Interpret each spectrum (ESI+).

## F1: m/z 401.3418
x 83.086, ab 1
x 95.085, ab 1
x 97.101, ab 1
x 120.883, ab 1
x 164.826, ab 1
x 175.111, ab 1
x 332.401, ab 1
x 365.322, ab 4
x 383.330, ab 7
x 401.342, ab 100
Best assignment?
Tentative formulas, best first: C27H45O2+ 0.95. Under C27H45O2+: peaks explained: 383.330 C27H43O+, 365.322 C27H41+, 175.111 C12H15O+, 97.101 C7H13+, 95.085 C7H11+, 83.086 C6H11+. Precursor loses H2O to 383.330.

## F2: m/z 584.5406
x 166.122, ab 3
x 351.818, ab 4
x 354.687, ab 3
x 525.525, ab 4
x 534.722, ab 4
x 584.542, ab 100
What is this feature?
Reads as inorganic or metal-containing ion. Estimated probability 0.65.

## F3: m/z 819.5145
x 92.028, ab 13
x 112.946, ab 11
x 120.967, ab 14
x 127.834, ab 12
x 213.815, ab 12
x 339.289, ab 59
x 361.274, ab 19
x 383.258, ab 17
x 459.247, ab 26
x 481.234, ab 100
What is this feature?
Ion C44H77NaO10P+, likely [M+Na]+ of C44H77O10P; structure open. Estimated probability 0.71.
Assigned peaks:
  459.247 = C21H41NaO7P+
  361.274 = C23H37O3+
  339.289 = C21H39O3+

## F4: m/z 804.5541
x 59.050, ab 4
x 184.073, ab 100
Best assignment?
Ion C46H79NO8P+, likely [M+H]+ of C46H78NO8P; structure open. Estimated probability 0.89.
Assigned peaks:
  184.073 = C5H15NO4P+
  59.050 = C3H7O+

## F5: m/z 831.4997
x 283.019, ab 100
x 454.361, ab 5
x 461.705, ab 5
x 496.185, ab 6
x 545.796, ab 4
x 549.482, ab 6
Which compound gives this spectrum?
Ion C41H77NaO13P+, likely [M+Na]+ of C41H77O13P; structure open. Estimated probability 0.80.
Assigned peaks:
  283.019 = C6H13NaO9P+

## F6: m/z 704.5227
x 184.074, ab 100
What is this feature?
[M+H]+ of PC 30:1, C38H74NO8P. Estimated probability 0.98.
Assigned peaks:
  184.074 = C5H15NO4P+

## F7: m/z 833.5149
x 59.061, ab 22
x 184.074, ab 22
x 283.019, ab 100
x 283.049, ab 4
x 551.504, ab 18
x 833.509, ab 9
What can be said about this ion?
Likely the lipid PI 32:0 (C41H79O13P, [M+Na]+). Estimated probability 0.78.
Assigned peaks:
  833.509 = C41H79NaO13P+ (precursor)
  283.019 = C6H13NaO9P+
  184.074 = C9H12O4+•

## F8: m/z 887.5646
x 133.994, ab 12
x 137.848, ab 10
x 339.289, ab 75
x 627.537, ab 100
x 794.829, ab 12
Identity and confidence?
Ion C47H84O13P+, likely [M+H]+ of C47H83O13P; structure open. Estimated probability 0.81.
Assigned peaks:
  627.537 = C41H71O4+
  339.289 = C21H39O3+

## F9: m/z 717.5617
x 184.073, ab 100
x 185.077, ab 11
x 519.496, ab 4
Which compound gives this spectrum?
Likely the lipid PC O-32:2 (C40H78NO7P, [M+H]+). What was isolated is the M+1 isotope of that ion. Estimated probability 0.84.

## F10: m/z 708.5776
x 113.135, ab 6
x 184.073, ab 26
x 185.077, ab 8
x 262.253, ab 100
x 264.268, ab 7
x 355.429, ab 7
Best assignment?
Tentatively the lipid HexCer 36:2;O2 (C42H79NO8, [M+H-H2O]+). Estimated probability 0.64.
Assigned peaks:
  264.268 = C18H34N+
  262.253 = C18H32N+
  184.073 = C9H12O4+•

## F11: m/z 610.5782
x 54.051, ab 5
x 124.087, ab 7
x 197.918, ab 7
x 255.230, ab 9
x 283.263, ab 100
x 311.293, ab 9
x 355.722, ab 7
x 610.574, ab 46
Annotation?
Tentative formulas, best first: C38H76NO4+ 0.14. Fragments with one fitting formula: 124.087 C6H10N3+.

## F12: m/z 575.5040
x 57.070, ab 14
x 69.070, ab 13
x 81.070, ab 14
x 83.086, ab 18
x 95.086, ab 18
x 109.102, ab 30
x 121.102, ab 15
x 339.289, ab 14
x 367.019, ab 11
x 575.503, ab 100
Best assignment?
Best ion formula, uncertain: C37H67O4+. Estimated probability 0.58.
Assigned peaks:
  575.503 = C37H67O4+ (precursor)
  339.289 = C21H39O3+
  121.102 = C9H13+
  109.102 = C8H13+
  95.086 = C7H11+
  83.086 = C6H11+
  81.070 = C6H9+
  69.070 = C5H9+
  57.070 = C4H9+

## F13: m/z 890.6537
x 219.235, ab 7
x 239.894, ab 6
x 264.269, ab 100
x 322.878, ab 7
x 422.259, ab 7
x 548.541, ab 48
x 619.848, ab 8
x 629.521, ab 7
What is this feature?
Tentatively the lipid Hex2Cer 36:1;O2 (C48H91NO13, [M+H]+). Estimated probability 0.59.
Assigned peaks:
  548.541 = C36H70NO2+
  264.269 = C18H34N+

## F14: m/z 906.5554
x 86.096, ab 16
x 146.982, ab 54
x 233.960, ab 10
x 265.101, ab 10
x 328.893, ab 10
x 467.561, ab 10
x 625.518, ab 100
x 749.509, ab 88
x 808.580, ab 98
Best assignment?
Precursor loses H3PO4 to 808.580. Fragments with one fitting formula: 86.096 C5H12N+.

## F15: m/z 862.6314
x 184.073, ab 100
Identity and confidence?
Ion C50H89NO8P+, likely [M+H]+ of C50H88NO8P; structure open. Class: Glycerophospholipids. Estimated probability 0.81.
Assigned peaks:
  184.073 = C5H15NO4P+

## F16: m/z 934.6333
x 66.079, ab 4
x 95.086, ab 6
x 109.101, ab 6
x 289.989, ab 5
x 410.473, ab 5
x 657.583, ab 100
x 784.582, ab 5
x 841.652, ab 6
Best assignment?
Fragments with one fitting formula: 109.101 C8H13+, 95.086 C7H11+.

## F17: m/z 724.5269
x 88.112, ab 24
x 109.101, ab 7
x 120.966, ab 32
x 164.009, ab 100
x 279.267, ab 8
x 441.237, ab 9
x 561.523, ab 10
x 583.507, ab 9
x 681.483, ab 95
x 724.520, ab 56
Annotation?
Fragments with one fitting formula: 109.101 C8H13+, 88.112 C5H14N+.

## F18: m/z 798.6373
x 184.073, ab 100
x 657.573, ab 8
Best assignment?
Ion C46H89NO7P+, likely [M+H]+ of C46H88NO7P; structure open. Class: Glycerophospholipids. This scan alone may not settle the call. Estimated probability 0.91.
Assigned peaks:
  184.073 = C5H15NO4P+

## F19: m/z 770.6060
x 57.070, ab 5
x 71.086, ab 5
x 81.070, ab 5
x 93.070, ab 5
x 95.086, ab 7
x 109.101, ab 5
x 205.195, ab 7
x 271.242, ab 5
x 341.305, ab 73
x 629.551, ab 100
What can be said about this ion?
Best ion formula, uncertain: C44H85NO7P+. Estimated probability 0.80.
Assigned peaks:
  629.551 = C41H73O4+
  341.305 = C21H41O3+
  271.242 = C20H31+
  205.195 = C15H25+
  109.101 = C8H13+
  95.086 = C7H11+
  93.070 = C7H9+
  81.070 = C6H9+
  71.086 = C5H11+
  57.070 = C4H9+

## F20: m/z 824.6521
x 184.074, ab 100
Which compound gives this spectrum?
Ion C48H91NO7P+, likely [M+H]+ of C48H90NO7P; structure open. This scan alone may not settle the call. Estimated probability 0.80.
Assigned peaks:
  184.074 = C5H15NO4P+

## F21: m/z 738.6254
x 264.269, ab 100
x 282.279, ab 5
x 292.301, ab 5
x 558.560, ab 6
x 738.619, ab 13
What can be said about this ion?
Likely the lipid HexCer 38:1;O2 (C44H85NO8, [M+H-H2O]+). Estimated probability 0.79.
Assigned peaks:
  738.619 = C44H84NO7+ (precursor)
  558.560 = C38H72NO+
  292.301 = C20H38N+
  282.279 = C18H36NO+
  264.269 = C18H34N+

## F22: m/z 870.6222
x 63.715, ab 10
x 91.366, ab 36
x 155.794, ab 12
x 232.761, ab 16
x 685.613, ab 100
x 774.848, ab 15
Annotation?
Best ion formula, uncertain: C48H89NO10P+. Estimated probability 0.89.
Assigned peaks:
  685.613 = C45H81O4+

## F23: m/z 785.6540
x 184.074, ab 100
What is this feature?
[M+H]+ of SM 40:2;O2, C45H89N2O6P. Estimated probability 0.91.
Assigned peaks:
  184.074 = C5H15NO4P+

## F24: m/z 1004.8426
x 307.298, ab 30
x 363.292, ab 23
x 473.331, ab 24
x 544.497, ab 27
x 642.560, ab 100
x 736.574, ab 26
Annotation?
Best ion formula, uncertain: C61H115NO7P+. Estimated probability 0.74.
Assigned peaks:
  736.574 = C44H81O6P+•
  642.560 = C38H77NO4P+
  473.331 = C32H43NO2+•
  307.298 = C21H39O+

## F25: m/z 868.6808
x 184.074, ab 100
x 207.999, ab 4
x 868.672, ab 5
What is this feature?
Ion C50H95NO8P+, likely [M+H]+ of C50H94NO8P; structure open. Class: Glycerophospholipids. Estimated probability 0.81.
Assigned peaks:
  868.672 = C50H95NO8P+ (precursor)
  184.074 = C5H15NO4P+

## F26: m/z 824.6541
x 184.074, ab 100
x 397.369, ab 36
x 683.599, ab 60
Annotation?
Ion C48H91NO7P+, likely [M+H]+ of C48H90NO7P; structure open. Estimated probability 0.81.
Assigned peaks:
  683.599 = C45H79O4+
  397.369 = C25H49O3+
  184.074 = C5H15NO4P+

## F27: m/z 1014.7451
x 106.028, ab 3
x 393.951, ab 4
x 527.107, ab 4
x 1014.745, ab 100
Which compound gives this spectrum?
Best ion formula, uncertain: C54H105NNaO14+. This ion alone may not settle the call.

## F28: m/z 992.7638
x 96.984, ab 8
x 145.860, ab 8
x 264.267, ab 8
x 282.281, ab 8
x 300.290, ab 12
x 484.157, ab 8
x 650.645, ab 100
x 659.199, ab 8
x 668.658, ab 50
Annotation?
Ion C54H106NO14+, likely [M+H]+ of C54H105NO14; structure open. Class: Sphingolipids. Estimated probability 0.83.
Assigned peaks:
  668.658 = C42H86NO4+
  650.645 = C42H84NO3+
  300.290 = C18H38NO2+
  282.281 = C18H36NO+

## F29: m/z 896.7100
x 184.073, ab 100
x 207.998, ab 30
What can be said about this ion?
Likely the lipid PC 44:3 (C52H98NO8P, [M+H]+). Estimated probability 0.81.
Assigned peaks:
  184.073 = C5H15NO4P+

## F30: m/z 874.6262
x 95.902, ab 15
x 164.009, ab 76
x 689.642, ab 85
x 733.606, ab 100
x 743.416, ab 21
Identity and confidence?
Tentatively the lipid PE 44:4 (C49H90NO8P, [M+Na]+). This ion alone may not settle the call. Estimated probability 0.66.
Assigned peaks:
  689.642 = C43H86NaO4+
  164.009 = C2H8NNaO4P+

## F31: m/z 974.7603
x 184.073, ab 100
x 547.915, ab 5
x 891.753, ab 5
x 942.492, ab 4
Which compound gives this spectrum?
Likely the lipid PC 50:6 (C58H104NO8P, [M+H]+). Estimated probability 0.81.
Assigned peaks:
  184.073 = C5H15NO4P+

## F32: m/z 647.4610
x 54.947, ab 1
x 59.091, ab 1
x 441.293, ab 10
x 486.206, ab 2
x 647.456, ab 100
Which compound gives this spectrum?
[M+H]+ of C42H63O3P; best candidate, uncertain: Irgafos 168, CC(C)(C)c1ccc(OP(Oc2ccc(C(C)(C)C)cc2C(C)(C)C)Oc2ccc(C(C)(C)C)cc2C(C)(C)C)c(C(C)(C)C)c1. Estimated probability 0.67.
Structure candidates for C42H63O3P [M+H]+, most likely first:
  Irgafos 168, CC(C)(C)c1ccc(OP(Oc2ccc(C(C)(C)C)cc2C(C)(C)C)Oc2ccc(C(C)(C)C)cc2C(C)(C)C)c(C(C)(C)C)c1 0.67
  other 0.33

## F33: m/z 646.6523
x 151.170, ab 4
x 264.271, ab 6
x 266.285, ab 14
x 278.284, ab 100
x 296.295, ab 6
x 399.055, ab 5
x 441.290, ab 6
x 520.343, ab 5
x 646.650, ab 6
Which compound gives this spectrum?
Tentatively the lipid Cer 43:1;O2 (C43H85NO3, [M+H-H2O]+). This scan alone may not settle the call. Estimated probability 0.56.
Assigned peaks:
  646.650 = C43H84NO2+ (precursor)
  296.295 = C19H38NO+
  278.284 = C19H36N+
  266.285 = C18H36N+

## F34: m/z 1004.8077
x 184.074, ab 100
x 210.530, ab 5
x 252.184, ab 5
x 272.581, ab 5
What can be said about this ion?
Ion C60H111NO8P+, likely [M+H]+ of C60H110NO8P; structure open. Estimated probability 0.81.
Assigned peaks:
  184.074 = C5H15NO4P+

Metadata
Organism or sample type: Homo sapiens
MS platform: Thermo Q Exactive Orbitrap
Extract: butanol-methanol (1:1)
Material: LNCaP AI cells
Strain: LNCaP AI
Method: positive polarity, reversed-phase C18
Sample: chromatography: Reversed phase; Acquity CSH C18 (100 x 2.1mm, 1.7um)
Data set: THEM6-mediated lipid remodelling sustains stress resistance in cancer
